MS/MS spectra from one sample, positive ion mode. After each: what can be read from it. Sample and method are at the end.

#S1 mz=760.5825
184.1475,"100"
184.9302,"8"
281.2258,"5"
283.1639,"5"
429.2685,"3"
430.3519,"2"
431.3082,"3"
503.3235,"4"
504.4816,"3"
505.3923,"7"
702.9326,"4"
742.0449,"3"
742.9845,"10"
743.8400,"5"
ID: Ion formula C42H83NO8P+; adduct and structure open. RT 4731 s.

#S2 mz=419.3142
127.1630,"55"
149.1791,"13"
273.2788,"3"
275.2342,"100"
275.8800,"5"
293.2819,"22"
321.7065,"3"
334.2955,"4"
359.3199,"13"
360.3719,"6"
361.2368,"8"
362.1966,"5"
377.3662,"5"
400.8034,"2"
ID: Ion formula probably C26H43O4+. RT 4732 s.

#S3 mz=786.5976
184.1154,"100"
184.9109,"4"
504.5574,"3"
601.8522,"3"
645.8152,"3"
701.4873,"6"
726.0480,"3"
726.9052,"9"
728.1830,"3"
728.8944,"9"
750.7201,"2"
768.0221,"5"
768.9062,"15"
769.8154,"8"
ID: Ion formula probably C44H85NO8P+. Some main peaks are unassigned, so the spectrum may be mixed. RT 4736 s.

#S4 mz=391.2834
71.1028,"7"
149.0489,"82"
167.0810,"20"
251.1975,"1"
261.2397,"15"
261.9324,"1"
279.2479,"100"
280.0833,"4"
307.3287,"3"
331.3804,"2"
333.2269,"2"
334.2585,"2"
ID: Ion formula probably C24H39O4+. This scan alone may not settle the call. Some main peaks are unassigned, so the spectrum may be mixed. RT 4737 s.

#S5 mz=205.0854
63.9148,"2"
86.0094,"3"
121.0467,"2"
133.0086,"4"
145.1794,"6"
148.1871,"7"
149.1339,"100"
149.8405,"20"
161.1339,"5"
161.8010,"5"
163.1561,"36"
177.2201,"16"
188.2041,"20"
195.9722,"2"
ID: Ion formula probably C12H13O3+. This scan alone may not settle the call. Some main peaks are unassigned, so the spectrum may be mixed. RT 4739 s.

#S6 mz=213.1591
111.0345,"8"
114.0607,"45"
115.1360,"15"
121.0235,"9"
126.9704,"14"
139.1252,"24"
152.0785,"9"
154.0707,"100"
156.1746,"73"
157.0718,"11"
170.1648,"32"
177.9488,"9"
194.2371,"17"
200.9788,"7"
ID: Ion formula probably C11H21N2O2+. Some main peaks are unassigned, so the spectrum may be mixed. RT 4740 s.

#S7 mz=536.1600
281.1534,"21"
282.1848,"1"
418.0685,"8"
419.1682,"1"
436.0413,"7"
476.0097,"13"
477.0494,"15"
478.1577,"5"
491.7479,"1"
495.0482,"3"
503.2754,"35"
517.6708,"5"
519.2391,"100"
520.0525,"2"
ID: Reads as siloxane background ion. This scan alone may not settle the call. RT 4747 s.

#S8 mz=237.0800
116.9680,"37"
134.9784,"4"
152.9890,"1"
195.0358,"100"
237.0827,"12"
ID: Reads as calcium adduct ion (CaC8H21O3S+). RT 4750 s.

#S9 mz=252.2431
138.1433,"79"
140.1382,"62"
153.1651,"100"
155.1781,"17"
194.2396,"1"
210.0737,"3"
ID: Ion formula C15H30N3+; adduct and structure open. This scan alone may not settle the call. Some main peaks are unassigned, so the spectrum may be mixed. RT 4756 s.

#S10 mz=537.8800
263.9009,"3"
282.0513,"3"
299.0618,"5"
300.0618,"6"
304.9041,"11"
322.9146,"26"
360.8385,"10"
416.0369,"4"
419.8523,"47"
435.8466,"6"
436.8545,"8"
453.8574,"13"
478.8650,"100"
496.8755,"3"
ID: Reads as inorganic or metal-containing ion. RT 4757 s.

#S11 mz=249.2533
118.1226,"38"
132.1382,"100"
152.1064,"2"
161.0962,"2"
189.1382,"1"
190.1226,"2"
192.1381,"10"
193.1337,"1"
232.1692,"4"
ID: By mass alone: 132.1382 C7H18NO+, 118.1226 C6H16NO+. RT 4765 s.

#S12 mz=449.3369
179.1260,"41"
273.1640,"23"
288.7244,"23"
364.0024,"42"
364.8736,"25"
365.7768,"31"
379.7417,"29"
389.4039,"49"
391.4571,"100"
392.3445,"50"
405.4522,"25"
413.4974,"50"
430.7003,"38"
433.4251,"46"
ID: Ion formula probably C26H45N2O4+. This scan alone may not settle the call. Some main peaks are unassigned, so the spectrum may be mixed. RT 4766 s.

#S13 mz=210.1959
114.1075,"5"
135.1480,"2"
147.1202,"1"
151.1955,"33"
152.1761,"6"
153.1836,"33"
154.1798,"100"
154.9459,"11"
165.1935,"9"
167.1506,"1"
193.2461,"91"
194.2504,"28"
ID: Ion formula C12H24N3+; adduct and structure open. This scan alone may not settle the call. Some main peaks are unassigned, so the spectrum may be mixed. RT 4776 s.

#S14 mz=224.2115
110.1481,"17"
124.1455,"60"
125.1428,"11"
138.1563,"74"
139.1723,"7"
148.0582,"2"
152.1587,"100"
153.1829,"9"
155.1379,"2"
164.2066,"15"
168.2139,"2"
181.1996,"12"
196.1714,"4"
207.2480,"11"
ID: Ion formula C13H26N3+; adduct and structure open. This scan alone may not settle the call. Some main peaks are unassigned, so the spectrum may be mixed. RT 4776 s.

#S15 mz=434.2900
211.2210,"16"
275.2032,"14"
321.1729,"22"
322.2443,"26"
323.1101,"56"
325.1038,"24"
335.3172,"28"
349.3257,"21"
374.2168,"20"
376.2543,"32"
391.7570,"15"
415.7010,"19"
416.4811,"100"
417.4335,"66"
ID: Ion formula probably C25H40NO5+. This scan alone may not settle the call. Some main peaks are unassigned, so the spectrum may be mixed. RT 4786 s.

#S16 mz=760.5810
184.1385,"100"
281.1536,"4" C19H21O2+
283.1876,"4"
431.2680,"2"
503.2238,"3"
504.2941,"4"
505.3650,"6" C27H54O6P+
524.8058,"3"
675.6063,"3"
700.9391,"2"
702.8749,"5"
741.9781,"2"
742.9752,"8"
743.8280,"6"
ID: Ion formula probably C42H83NO8P+. Likely class: Glycerophospholipids. RT 4792 s.

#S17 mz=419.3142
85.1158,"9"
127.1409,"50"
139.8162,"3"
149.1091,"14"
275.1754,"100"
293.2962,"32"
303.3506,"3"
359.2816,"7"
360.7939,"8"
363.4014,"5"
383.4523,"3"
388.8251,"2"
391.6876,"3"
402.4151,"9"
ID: Ion formula probably C26H43O4+. This scan alone may not settle the call. Some main peaks are unassigned, so the spectrum may be mixed. RT 4793 s.

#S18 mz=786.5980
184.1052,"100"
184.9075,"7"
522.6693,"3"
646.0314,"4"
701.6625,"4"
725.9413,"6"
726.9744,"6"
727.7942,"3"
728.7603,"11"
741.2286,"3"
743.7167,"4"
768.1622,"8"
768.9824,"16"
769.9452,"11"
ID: Ion formula probably C44H85NO8P+. This scan alone may not settle the call. Some main peaks are unassigned, so the spectrum may be mixed. RT 4794 s.

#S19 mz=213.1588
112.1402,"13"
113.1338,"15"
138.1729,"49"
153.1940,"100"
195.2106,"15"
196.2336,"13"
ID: Ion formula probably C11H21N2O2+. Some main peaks are unassigned, so the spectrum may be mixed. RT 4801 s.

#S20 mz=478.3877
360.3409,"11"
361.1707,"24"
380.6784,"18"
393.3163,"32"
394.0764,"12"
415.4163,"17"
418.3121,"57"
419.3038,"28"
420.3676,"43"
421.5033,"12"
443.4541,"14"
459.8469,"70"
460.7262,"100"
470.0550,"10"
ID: Ion formula probably C29H52NO4+. RT 4808 s.

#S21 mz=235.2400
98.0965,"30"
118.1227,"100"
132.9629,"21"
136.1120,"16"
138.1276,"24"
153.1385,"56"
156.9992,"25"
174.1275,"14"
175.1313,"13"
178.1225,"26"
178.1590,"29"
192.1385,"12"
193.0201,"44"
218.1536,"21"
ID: The ion at 118.1227 would be the monomer if this is a proton-bound dimer. By mass alone: 118.1227 C6H16NO+. RT 4809 s.

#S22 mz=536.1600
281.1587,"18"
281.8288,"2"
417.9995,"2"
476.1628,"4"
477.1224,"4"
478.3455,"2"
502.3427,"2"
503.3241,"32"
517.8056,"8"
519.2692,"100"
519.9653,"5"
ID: Reads as siloxane background ion. This scan alone may not settle the call. RT 4811 s.

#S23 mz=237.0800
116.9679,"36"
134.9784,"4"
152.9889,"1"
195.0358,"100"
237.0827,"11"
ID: Reads as calcium adduct ion (CaC8H21O3S+). RT 4812 s.

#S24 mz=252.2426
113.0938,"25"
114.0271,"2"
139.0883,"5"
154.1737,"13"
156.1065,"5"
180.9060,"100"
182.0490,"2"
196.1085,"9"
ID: Ion formula C15H30N3+; adduct and structure open. This scan alone may not settle the call. Some main peaks are unassigned, so the spectrum may be mixed. RT 4825 s.

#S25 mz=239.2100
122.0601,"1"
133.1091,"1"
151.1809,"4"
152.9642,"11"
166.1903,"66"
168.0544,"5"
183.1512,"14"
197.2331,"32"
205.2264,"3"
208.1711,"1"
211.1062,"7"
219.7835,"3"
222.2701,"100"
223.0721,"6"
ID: Ion formula C14H27N2O+; adduct and structure open. This scan alone may not settle the call. Some main peaks are unassigned, so the spectrum may be mixed. RT 4826 s.

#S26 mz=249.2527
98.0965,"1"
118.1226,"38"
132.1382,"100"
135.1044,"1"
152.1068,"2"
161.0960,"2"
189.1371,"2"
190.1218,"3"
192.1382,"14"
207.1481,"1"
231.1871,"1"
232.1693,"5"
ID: By mass alone: 132.1382 C7H18NO+, 118.1226 C6H16NO+. RT 4826 s.

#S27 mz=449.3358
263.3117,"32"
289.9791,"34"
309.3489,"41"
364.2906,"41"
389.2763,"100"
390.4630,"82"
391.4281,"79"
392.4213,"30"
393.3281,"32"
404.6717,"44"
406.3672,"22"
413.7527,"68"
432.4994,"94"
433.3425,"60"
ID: Ion formula probably C26H45N2O4+. RT 4827 s.

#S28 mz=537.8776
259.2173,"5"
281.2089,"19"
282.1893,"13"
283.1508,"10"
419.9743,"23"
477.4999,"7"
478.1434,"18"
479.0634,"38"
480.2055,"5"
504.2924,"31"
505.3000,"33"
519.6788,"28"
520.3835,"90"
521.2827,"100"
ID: Reads as inorganic or metal-containing ion. This scan alone may not settle the call. RT 4829 s.

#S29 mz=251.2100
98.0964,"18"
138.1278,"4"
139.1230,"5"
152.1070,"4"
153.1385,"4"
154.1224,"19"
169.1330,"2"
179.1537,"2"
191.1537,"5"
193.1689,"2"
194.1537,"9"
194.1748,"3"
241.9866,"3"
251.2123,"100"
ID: Ranked ion formulas (unconfirmed): C15H27N2O+, score 0.79. If right, neutral C15H26N2O, [M+H]+. If C15H27N2O+: fragment formulas: 194.1537 C12H20NO+, 193.1689 C12H21N2+, 191.1537 C12H19N2+, 179.1537 C11H19N2+, 169.1330 C9H17N2O+, 154.1224 C9H16NO+, 153.1385 C9H17N2+, 152.1070 C9H14NO+, 139.1230 C8H15N2+, 138.1278 C9H16N+, 98.0964 C6H12N+. RT 4833 s.

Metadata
Source: Homo sapiens
Acquired on: LTQ Orbitrap Velos
Sample metadata: treatment: mock infection; method: lipidomics LC-MS/MS positive mode, HSS T3 column, LTQ Orbitrap Velos; material: primary human airway epithelial cells; time: 48 h
Dataset: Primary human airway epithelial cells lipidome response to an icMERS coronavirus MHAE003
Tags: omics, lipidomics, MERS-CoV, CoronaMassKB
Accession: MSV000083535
